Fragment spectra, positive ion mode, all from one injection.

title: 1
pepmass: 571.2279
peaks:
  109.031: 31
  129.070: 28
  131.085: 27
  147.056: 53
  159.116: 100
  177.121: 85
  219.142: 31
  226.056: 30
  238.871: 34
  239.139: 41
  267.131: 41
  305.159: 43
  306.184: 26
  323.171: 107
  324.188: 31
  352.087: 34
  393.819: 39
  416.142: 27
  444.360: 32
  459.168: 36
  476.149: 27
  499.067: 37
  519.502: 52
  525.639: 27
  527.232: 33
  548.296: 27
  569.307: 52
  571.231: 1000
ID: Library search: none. No formula scored well. tR 4.6 min.

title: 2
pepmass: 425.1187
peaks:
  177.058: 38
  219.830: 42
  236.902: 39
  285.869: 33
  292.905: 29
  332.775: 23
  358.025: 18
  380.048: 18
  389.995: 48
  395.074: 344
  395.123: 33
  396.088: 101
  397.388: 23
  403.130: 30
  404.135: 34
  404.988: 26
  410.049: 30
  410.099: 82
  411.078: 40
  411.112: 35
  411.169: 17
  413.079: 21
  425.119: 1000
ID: Ion C21H22NaO8+, likely [M+Na]+ of C21H22O8; structure open. Class: Flavonoids. This scan alone may not settle the call. tR 5.2 min.

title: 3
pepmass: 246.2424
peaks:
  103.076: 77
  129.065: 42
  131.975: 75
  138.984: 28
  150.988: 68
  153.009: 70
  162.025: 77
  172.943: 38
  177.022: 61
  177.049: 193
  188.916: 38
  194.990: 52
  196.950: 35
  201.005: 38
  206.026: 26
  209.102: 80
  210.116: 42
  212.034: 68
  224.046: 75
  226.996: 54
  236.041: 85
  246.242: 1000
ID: Best ion formula, uncertain: C14H32NO2+. This scan alone may not settle the call. tR 4.2 min.

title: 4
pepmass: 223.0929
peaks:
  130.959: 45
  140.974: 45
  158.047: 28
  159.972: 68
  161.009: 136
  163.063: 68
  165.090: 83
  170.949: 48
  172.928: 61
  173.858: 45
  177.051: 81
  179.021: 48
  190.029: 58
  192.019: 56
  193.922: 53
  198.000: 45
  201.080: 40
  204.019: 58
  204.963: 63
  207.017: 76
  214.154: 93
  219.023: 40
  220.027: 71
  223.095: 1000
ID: Best ion formula, uncertain: C10H16NaO4+. This ion alone may not settle the call. tR 4.6 min.

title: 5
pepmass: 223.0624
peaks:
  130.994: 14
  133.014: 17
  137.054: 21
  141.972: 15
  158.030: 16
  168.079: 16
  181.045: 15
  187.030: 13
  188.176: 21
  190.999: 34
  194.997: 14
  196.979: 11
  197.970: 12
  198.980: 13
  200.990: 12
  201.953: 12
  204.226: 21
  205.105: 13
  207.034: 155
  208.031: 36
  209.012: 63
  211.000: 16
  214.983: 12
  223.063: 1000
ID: Reads as siloxane background ion. This scan alone may not settle the call. tR 4.8 min.

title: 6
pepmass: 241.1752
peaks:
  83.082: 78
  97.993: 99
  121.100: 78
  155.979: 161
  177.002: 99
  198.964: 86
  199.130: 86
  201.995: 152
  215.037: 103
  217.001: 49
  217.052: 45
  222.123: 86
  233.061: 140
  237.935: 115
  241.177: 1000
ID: Composition C12H26NaO3+; not identified further. This ion alone may not settle the call. tR 3.7 min.

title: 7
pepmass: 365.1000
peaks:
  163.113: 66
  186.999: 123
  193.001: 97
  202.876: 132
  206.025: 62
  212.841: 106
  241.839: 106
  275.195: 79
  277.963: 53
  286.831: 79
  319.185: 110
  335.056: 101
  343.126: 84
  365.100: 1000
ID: Composition C19H18NaO6+; not identified further. This scan alone may not settle the call. tR 5.3 min.

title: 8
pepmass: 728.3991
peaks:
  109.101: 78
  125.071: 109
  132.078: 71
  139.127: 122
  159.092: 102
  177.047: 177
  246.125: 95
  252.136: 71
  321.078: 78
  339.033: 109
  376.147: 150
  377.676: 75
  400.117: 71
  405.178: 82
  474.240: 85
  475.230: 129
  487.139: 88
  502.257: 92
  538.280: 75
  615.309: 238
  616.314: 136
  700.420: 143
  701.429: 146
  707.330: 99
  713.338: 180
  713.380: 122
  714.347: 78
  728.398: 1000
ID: Best ion formula, uncertain: C36H54N7O9+. This scan alone may not settle the call. tR 3.9 min.
Chance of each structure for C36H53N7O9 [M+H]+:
  0.25 CC(C)CC1NC(=O)C(Cc2ccc(O)cc2)NC(=O)CNC(=O)C(CO)NC(=O)C2CCCN2C(=O)C2CCCN2C(=O)C(CC(C)C)NC1=O
  0.75 none of these

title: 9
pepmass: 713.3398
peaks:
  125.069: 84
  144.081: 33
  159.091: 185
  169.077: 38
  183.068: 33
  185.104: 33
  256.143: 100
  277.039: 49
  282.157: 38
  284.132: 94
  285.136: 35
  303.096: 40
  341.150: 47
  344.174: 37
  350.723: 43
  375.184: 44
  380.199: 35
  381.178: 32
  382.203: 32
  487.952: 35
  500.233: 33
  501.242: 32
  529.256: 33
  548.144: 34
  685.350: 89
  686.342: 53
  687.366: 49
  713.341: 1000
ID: Ion C37H45N8O7+, likely [M+H]+ of C37H44N8O7; structure open. This scan alone may not settle the call. tR 3.9 min.
Chance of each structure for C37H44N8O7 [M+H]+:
  0.19 CC1NC(=O)CNC(=O)CNC(=O)C(Cc2ccccc2)NC(=O)C(Cc2c[nH]c3ccccc23)NC(=O)C2CCCN2C(=O)C2CCCN2C1=O (in silico)
  0.81 none of these

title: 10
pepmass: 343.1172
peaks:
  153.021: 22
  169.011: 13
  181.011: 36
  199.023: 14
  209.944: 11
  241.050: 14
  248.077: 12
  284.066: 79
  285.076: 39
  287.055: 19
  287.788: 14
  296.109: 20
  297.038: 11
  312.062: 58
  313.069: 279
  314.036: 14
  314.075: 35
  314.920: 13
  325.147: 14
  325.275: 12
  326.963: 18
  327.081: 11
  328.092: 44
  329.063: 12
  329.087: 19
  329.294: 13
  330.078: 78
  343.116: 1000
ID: Peaks explained: 313.069 C17H13O6+, 287.055 C15H11O6+, 285.076 C16H13O5+, 181.011 C8H5O5+. [M+H]+ of C19H18O6; probably 6-Demethoxytangeretin, COc1ccc(-c2cc(=O)c3c(OC)cc(OC)c(OC)c3o2)cc1 or a near isomer. tR 4.9 min.
Chance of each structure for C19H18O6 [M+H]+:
  0.23 6-Demethoxytangeretin, COc1ccc(-c2cc(=O)c3c(OC)cc(OC)c(OC)c3o2)cc1
  0.11 Scutellarein tetramethyl ether, COc1ccc(-c2cc(=O)c3c(OC)c(OC)c(OC)cc3o2)cc1
  0.04 COc1ccc(-c2coc3c(OC)c(OC)cc(OC)c3c2=O)cc1
  0.62 none of these

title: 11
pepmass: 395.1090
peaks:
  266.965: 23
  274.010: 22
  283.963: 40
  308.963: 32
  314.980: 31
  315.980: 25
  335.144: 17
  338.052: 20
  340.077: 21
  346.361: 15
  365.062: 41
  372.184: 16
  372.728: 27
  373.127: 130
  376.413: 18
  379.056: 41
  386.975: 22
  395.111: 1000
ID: Composition C20H20NaO7+; not identified further. This scan alone may not settle the call. tR 4.8 min.

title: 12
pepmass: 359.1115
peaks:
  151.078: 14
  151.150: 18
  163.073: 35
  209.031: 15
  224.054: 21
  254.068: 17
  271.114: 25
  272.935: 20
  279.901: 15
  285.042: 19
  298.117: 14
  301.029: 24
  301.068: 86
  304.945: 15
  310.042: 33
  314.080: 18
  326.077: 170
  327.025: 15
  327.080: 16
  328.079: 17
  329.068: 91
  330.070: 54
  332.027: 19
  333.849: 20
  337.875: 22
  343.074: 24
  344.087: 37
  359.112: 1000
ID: Fragment formulas: 329.068 C17H13O7+, 301.068 C16H13O6+, 163.073 C10H11O2+. Ion C19H19O7+, likely [M+H]+ of C19H18O7; structure open. Class: Flavonoids. tR 4.1 min.

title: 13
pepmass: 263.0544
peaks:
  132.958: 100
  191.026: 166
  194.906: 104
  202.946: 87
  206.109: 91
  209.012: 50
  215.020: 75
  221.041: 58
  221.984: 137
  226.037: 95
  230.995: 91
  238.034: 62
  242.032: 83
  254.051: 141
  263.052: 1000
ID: Reads as siloxane background ion. This scan alone may not settle the call. tR 4.7 min.

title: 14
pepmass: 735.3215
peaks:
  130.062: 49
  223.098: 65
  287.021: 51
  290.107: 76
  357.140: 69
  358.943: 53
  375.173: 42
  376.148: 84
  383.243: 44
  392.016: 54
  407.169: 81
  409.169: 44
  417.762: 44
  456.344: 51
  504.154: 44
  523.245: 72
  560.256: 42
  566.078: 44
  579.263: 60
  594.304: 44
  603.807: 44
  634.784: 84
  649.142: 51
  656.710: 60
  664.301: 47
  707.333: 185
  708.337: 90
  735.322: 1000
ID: Best ion formula, uncertain: C37H44N8NaO7+. This scan alone may not settle the call. tR 3.9 min.

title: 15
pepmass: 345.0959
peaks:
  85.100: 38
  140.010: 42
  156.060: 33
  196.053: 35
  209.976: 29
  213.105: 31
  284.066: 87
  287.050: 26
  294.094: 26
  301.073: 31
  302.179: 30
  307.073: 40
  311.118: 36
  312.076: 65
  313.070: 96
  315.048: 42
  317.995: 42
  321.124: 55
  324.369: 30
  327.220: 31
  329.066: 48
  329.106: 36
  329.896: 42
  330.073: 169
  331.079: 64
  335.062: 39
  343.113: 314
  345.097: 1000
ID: Best ion formula, uncertain: C18H17O7+. tR 4.9 min.

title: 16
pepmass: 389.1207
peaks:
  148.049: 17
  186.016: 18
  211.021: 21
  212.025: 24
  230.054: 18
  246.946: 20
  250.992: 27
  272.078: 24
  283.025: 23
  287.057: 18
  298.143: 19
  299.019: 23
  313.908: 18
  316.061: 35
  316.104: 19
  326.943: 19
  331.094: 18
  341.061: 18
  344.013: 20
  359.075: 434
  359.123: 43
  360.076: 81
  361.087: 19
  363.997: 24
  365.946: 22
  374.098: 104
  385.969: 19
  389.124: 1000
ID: Best ion formula, uncertain: C20H21O8+. tR 4.6 min.

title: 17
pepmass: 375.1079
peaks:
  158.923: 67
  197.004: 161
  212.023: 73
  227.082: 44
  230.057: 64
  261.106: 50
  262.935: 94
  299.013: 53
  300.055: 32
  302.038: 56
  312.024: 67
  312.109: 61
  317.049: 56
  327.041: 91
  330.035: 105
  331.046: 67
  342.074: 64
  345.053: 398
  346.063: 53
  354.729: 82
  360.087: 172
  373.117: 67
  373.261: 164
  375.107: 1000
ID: Composition C19H19O8+; not identified further. tR 5.3 min.

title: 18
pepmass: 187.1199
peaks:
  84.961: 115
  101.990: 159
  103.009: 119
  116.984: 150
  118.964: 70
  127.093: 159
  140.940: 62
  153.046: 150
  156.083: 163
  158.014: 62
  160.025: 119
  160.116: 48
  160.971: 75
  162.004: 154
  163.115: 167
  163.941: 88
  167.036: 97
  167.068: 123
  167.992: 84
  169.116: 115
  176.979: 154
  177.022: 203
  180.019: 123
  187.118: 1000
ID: Composition C10H16N2Na+; not identified further. This ion alone may not settle the call. Much of the strong signal is not assigned to this ion. tR 4.4 min.

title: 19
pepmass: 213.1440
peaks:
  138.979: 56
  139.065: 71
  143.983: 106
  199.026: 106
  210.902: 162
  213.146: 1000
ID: Best ion formula, uncertain: C10H22NaO3+. This ion alone may not settle the call. tR 3.7 min.

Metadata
Source: Citrus sinensis
Mass spectrometer: maXis 4G
Material: leaf
Extract: ethanol (100%)
Study: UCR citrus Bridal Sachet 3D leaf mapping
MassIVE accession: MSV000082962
